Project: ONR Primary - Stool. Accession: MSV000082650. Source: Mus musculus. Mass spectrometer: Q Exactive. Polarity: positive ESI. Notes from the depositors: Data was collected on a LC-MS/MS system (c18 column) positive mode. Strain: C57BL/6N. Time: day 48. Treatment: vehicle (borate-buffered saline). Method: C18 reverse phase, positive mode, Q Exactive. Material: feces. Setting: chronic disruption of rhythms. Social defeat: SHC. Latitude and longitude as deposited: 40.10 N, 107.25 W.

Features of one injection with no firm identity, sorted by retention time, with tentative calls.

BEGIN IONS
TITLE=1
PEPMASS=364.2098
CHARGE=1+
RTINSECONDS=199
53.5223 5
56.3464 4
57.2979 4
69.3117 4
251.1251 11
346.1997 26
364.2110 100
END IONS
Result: Tentative composition C18H31NNaO5+. A better scan would help confirm this. (p = 0.87).
Annotated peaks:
- 251.1251: C12H20NaO4+
- 346.1997: C18H29NNaO4+
- 364.2110: C18H31NNaO5+ (precursor)

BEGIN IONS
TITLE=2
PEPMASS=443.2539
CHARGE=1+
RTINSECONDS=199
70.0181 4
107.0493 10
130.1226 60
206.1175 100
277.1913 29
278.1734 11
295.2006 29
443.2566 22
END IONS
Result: C25H35N2O5+; most likely C25H34N2O5 as [M+H]+. No structure assigned. (p = 0.80).
Annotated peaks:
- 107.0493: C7H7O+
- 130.1226: C7H16NO+
- 206.1175: C12H16NO2+
- 277.1913: C16H25N2O2+
- 295.2006: C16H27N2O3+
- 443.2566: C25H35N2O5+ (precursor)
Possible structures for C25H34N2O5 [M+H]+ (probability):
- O=C(CCc1ccc(O)cc1)NCCCN(CCCCO)C(=O)CCc1ccc(O)cc1 (in silico), p=0.18
- other, p=0.82

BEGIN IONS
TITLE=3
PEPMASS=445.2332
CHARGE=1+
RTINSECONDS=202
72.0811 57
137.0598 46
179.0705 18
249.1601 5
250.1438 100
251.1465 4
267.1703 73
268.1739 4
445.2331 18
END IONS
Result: Tentatively JBIR-94, COc1cc(CCC(=O)NCCCCNC(=O)CCc2ccc(O)c(OC)c2)ccc1O (C24H32N2O6, [M+H]+). Class: Phenols. (p = 0.70).
Annotated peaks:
- 72.0811: C4H10N+
- 137.0598: C8H9O2+
- 179.0705: C10H11O3+
- 249.1601: C14H21N2O2+
- 250.1438: C14H20NO3+
- 267.1703: C14H23N2O3+
- 445.2331: C24H33N2O6+ (precursor)
Possible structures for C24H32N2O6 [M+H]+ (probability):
- JBIR-94, COc1cc(CCC(=O)NCCCCNC(=O)CCc2ccc(O)c(OC)c2)ccc1O, p=0.70
- other, p=0.30
